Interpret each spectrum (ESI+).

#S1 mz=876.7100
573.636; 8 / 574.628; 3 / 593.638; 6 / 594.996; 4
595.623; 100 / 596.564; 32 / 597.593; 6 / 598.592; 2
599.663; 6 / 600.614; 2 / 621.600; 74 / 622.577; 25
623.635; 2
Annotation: Best ion formula, uncertain: C55H96NaO6+. What was isolated is the M+1 isotope of that ion. Observed at 68.2 min.

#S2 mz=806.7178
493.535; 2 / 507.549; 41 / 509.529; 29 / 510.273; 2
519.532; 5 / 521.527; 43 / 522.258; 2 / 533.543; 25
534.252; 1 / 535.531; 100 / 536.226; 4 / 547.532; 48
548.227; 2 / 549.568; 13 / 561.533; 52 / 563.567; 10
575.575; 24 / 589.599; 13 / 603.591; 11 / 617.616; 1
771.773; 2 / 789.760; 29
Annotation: Best ion formula, uncertain: C50H96NO6+. Confidence 0.76. Observed at 68.3 min.
Assigned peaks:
  507.549 = C35H71O+
  521.527 = C35H69O2+
  575.575 = C39H75O2+

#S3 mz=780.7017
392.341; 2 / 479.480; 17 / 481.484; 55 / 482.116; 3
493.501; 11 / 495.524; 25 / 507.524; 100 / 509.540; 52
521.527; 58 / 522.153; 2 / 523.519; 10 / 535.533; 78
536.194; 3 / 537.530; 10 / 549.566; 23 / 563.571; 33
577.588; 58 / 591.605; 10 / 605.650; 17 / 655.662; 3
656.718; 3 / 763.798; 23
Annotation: The ion is C48H94NO6+. This scan alone may not settle the call. Observed at 68.3 min.

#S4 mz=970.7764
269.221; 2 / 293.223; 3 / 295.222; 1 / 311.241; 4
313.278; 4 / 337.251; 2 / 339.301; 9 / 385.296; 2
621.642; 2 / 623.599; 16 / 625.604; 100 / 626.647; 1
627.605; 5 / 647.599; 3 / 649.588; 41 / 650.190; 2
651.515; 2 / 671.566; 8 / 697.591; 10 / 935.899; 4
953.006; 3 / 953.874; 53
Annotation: Best ion formula, uncertain: C63H104NO6+. Observed at 68.3 min.

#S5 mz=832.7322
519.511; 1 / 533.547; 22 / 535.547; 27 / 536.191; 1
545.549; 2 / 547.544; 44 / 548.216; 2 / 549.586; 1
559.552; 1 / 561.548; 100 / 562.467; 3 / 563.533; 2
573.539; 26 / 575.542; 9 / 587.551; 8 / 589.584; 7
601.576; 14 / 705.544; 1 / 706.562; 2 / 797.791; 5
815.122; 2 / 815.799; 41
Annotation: Best ion formula, uncertain: C52H98NO6+. This scan alone may not settle the call. Observed at 68.3 min.

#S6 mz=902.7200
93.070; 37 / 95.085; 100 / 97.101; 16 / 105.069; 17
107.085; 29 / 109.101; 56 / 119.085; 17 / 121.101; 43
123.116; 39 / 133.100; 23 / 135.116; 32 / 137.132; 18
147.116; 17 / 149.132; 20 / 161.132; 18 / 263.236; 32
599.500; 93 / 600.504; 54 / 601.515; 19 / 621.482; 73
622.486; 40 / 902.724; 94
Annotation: Best ion formula, uncertain: C58H96NO6+. This scan alone may not settle the call. Confidence 0.70. Observed at 68.5 min.
Assigned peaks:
  93.070 = C7H9+
  95.085 = C7H11+
  97.101 = C7H13+
  105.069 = C8H9+
  107.085 = C8H11+
  109.101 = C8H13+
  119.085 = C9H11+
  121.101 = C9H13+
  123.116 = C9H15+
  133.100 = C10H13+
  135.116 = C10H15+
  137.132 = C10H17+
  147.116 = C11H15+
  149.132 = C11H17+
  161.132 = C12H17+
  263.236 = C18H31O+
  599.500 = C39H67O4+
  601.515 = C39H69O4+
  621.482 = C41H65O4+
  902.724 = C58H96NO6+ (precursor)

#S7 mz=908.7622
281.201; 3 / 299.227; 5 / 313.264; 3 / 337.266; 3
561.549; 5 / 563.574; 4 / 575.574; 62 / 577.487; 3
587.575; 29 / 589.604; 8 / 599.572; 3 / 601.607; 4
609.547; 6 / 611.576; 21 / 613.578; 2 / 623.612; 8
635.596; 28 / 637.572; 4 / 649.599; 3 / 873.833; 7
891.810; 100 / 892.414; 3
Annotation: Best ion formula, uncertain: C58H102NO6+. Class: Glycerolipids. Confidence 0.82. Observed at 68.6 min.
Assigned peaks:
  575.574 = C39H75O2+
  587.575 = C40H75O2+
  611.576 = C42H75O2+
  623.612 = C44H79O+
  635.596 = C41H79O4+

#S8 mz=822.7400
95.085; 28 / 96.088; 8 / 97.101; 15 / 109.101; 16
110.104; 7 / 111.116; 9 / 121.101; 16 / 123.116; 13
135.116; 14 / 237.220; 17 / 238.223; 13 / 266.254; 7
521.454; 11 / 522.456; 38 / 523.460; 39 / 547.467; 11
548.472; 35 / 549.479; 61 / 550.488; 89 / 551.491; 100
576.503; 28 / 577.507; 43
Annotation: The ion is C51H98NO6+. What was isolated is the M+2 isotope of that ion. Observed at 68.7 min.

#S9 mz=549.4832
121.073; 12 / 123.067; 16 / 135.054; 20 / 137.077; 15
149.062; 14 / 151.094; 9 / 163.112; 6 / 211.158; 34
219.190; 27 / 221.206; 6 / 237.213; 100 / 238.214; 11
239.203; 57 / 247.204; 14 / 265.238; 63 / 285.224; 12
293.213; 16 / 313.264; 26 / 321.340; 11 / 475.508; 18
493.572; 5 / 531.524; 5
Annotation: The ion is C35H65O4+. This scan alone may not settle the call. Observed at 68.7 min.

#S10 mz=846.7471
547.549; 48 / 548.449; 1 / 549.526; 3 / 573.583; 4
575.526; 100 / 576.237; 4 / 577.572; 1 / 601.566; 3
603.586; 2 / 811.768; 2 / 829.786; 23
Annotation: The ion is C53H100NO6+. Class: Glycerolipids. This scan alone may not settle the call. Confidence 0.98. Observed at 68.8 min.
Assigned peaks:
  575.526 = C37H69NO3+•

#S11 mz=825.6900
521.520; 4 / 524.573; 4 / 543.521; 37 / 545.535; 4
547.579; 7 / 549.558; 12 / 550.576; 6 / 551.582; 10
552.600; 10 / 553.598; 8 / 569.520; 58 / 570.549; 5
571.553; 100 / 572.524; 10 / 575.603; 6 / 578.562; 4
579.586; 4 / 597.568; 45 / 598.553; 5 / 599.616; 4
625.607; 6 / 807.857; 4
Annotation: The ion is C51H94NaO6+. This scan alone may not settle the call. Observed at 68.8 min.

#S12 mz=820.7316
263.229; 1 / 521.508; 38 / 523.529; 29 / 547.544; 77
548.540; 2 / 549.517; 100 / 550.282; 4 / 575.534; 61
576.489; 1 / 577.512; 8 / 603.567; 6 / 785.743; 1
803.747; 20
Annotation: Best ion formula, uncertain: C51H98NO6+. Confidence 0.64. Observed at 68.9 min.
Assigned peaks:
  547.544 = C37H71O2+
  575.534 = C38H71O3+
  603.567 = C40H75O3+

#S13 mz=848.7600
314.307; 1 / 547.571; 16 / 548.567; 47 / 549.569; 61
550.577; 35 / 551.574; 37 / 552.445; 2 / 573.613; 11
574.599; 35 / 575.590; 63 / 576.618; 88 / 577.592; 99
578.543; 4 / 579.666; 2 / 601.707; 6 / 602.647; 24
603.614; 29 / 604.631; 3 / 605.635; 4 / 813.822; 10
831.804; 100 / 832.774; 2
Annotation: Best ion formula, uncertain: C53H102NO6+. This scan alone may not settle the call. Observed at 68.9 min.

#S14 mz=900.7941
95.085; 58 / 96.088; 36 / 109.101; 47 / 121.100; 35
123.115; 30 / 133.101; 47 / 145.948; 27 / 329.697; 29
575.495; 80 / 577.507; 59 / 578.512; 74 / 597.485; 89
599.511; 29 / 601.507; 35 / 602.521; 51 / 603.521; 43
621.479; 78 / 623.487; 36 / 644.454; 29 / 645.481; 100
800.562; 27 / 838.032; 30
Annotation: The ion is C57H106NO6+. Some main peaks are unassigned, so the spectrum may be mixed. Observed at 69.0 min.

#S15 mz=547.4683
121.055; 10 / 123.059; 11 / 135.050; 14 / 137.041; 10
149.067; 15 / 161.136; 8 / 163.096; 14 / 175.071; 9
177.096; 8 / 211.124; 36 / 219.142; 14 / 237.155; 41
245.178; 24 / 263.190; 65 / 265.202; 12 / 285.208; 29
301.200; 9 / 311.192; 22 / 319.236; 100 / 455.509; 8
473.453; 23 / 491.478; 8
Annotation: The ion is C35H63O4+. This scan alone may not settle the call. Some main peaks are unassigned, so the spectrum may be mixed. Observed at 69.0 min.

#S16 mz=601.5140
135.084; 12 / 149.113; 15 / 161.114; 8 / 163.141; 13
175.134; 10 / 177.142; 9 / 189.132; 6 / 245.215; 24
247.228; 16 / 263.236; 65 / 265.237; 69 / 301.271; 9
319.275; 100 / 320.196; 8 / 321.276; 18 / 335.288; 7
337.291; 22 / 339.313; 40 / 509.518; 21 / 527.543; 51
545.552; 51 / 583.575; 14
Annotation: Best ion formula, uncertain: C39H69O4+. Some main peaks are unassigned, so the spectrum may be mixed. Observed at 69.1 min.

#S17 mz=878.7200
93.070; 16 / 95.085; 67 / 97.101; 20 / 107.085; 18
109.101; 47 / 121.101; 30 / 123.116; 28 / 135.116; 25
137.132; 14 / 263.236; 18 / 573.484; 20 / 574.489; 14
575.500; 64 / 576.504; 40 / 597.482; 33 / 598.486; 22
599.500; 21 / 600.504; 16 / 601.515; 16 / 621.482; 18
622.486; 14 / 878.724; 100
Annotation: Low-mass fragments fit 137.132 C10H17+, 135.116 C10H15+, 123.116 C9H15+, 121.101 C9H13+, 109.101 C8H13+, 107.085 C8H11+, 97.101 C7H13+, 95.085 C7H11+, 93.070 C7H9+. Observed at 69.1 min.

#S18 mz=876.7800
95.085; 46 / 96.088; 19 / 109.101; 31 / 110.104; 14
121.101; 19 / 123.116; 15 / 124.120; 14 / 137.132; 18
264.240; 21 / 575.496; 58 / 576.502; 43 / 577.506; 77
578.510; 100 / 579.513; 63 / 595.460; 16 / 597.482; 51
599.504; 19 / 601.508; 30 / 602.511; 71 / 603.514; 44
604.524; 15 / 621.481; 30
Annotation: Low-mass fragments fit 137.132 C10H17+, 123.116 C9H15+, 121.101 C9H13+, 109.101 C8H13+, 95.085 C7H11+. Observed at 69.2 min.

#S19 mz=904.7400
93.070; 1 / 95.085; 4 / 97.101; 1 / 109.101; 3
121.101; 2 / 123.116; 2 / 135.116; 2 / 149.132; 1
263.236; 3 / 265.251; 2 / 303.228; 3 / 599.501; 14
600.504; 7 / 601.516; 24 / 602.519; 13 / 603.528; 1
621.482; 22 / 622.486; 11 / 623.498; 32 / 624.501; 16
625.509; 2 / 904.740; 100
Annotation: Low-mass fragments fit 135.116 C10H15+, 123.116 C9H15+, 121.101 C9H13+, 109.101 C8H13+, 95.085 C7H11+. Observed at 69.3 min.

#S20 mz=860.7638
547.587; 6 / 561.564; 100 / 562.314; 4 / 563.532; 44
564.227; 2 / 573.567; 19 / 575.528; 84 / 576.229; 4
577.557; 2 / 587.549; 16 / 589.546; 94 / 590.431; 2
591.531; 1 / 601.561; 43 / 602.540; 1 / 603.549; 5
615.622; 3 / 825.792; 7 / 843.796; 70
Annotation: Best ion formula, uncertain: C54H102NO6+. This scan alone may not settle the call. Observed at 69.3 min.

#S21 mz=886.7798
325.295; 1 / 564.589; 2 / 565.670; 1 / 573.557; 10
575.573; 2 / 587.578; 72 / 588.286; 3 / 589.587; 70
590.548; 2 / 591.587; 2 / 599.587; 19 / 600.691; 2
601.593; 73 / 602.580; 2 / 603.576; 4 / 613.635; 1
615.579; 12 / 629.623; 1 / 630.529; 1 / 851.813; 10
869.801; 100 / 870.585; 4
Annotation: Best ion formula, uncertain: C56H104NO6+. Observed at 69.4 min.

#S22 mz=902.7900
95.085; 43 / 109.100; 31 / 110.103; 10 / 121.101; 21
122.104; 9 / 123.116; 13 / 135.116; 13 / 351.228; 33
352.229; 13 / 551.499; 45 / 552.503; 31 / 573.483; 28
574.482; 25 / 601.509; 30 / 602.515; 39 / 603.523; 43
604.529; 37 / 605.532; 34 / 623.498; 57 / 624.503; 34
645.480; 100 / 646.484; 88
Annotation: Low-mass fragments fit 135.116 C10H15+, 123.116 C9H15+, 121.101 C9H13+, 109.100 C8H13+, 95.085 C7H11+. Observed at 69.5 min.

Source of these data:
Sample origin: Mus musculus
Mass spectrometer: LTQ Orbitrap Velos
Run details: method: lipidomics LC-MS/MS positive mode, LTQ Orbitrap Velos; time: 1 days; material: lung
Project: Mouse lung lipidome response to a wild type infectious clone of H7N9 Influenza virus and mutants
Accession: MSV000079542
